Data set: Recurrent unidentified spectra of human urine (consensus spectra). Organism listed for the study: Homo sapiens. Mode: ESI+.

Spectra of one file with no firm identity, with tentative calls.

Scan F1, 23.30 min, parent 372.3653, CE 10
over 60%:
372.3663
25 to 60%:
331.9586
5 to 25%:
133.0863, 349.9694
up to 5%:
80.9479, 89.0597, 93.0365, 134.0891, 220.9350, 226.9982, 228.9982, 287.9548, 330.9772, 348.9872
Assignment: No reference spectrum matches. No formula scored well. Small ions: 133.0863 C6H13O3+, 89.0597 C4H9O2+. Commonly read as 133.0863 (polyethylene glycol unit), though other structures fit.

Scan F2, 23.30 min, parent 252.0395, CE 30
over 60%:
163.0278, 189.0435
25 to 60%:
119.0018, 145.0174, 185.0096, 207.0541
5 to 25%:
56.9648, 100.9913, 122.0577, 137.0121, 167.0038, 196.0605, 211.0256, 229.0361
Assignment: Likely inorganic or metal-containing ion. This scan alone may not settle the call. Confidence 0.78.

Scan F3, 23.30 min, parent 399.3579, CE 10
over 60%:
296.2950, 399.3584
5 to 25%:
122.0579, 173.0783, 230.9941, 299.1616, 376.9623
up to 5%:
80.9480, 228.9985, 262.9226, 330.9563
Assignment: Composition C23H47N2O3+; not identified further. This scan alone may not settle the call. Confidence 0.97.
Structure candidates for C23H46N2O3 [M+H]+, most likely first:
pendecamaine, CCCCCCCCCCCCCCCC(=O)NCCC[N+](C)(C)CC(=O)[O-] 21%
none of these 79%
Peak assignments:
296.2950 C19H38NO+
399.3584 C23H47N2O3+ precursor

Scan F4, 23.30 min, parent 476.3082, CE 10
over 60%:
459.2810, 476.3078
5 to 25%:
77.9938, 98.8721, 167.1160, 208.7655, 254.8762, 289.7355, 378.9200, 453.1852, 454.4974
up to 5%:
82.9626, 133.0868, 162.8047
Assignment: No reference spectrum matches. No formula scored well. Precursor loses NH3 to 459.2810.

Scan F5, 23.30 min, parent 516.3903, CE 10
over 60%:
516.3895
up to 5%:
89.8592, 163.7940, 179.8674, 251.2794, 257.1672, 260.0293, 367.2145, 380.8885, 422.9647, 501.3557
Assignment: Tentative composition C28H54NO7+. This scan alone may not settle the call.

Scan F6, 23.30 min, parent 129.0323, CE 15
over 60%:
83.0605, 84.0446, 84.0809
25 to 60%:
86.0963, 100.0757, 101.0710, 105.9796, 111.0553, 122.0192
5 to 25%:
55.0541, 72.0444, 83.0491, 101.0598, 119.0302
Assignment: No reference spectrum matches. No formula scored well. Small ions: 55.0541 C4H7+.

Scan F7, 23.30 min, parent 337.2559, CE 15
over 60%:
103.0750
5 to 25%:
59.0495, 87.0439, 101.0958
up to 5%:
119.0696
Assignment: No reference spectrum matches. No formula scored well. Small ions: 101.0958 C6H13O+, 87.0439 C4H7O2+, 59.0495 C3H7O+.

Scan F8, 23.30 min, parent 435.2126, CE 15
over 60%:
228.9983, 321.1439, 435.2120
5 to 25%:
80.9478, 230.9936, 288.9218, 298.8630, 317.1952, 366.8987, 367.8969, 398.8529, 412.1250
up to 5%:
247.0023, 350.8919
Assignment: Composition C18H37NaO8P+; not identified further. This scan alone may not settle the call.

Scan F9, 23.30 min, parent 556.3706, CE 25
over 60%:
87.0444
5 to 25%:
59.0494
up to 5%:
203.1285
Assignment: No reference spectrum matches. Tentative formulas, best first: C26H54NO11+ (51% of fragment height). Small ions: 87.0444 C4H7O2+, 59.0494 C3H7O+.

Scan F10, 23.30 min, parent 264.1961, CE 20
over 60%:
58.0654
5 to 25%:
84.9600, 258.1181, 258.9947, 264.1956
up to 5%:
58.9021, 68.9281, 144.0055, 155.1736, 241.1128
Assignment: [M+H]+ of C16H25NO2; best candidate, uncertain: Tramadol, COc1cccc(C2(O)CCCCC2CN(C)C)c1. This scan alone may not settle the call. Confidence 0.52.
Structure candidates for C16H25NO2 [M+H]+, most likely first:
Tramadol, COc1cccc(C2(O)CCCCC2CN(C)C)c1 52%
CC1CCCC(CN(C)C)C1(O)c1cccc(O)c1 11%
Desvenlafaxine, CN(C)CC(c1ccc(O)cc1)C1(O)CCCCC1 10%
CC1CCC(CN(C)C)C(O)(c2cccc(O)c2)C1 3%
none of these 24%
Peak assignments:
58.0654 C3H8N+
264.1956 C16H26NO2+ precursor

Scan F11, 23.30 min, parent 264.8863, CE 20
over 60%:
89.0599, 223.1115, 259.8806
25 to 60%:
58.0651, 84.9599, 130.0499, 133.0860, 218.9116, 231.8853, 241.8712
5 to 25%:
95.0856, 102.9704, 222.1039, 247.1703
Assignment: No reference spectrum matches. No formula scored well. Small ions: 58.0651 C3H8N+.

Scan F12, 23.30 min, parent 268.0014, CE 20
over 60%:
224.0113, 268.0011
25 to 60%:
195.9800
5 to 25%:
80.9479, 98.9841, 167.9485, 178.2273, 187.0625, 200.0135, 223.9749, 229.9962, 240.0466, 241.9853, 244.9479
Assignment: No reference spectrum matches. Tentative formulas, best first: C11H7ClNO5+ (43% of fragment height). Precursor loses CO2 to 224.0113.

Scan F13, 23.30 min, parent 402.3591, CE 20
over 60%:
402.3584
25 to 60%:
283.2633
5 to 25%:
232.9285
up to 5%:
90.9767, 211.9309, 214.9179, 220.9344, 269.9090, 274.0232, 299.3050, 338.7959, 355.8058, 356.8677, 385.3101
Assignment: Tentative composition C23H48NO4+. This scan alone may not settle the call. Confidence 0.87.
Structure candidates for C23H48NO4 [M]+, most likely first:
2-hexadecanoyloxyethyl-bis(2-hydroxyethyl)-methylazanium, CCCCCCCCCCCCCCCC(=O)OCC[N+](C)(CCO)CCO 30%
none of these 70%
Peak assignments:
283.2633 C18H35O2+
402.3584 C23H48NO4+ precursor

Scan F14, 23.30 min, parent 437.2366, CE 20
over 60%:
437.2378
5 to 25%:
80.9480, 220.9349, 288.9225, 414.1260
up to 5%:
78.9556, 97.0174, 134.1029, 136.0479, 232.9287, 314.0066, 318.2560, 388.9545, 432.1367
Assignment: Composition C18H38NaO10+; not identified further. Another ion of the same compound would help confirm this.

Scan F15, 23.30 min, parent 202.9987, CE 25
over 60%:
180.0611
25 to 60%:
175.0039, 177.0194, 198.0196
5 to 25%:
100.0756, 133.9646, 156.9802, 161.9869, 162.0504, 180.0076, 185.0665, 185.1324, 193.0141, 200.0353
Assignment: Likely metal adduct ion. Confidence 0.57.
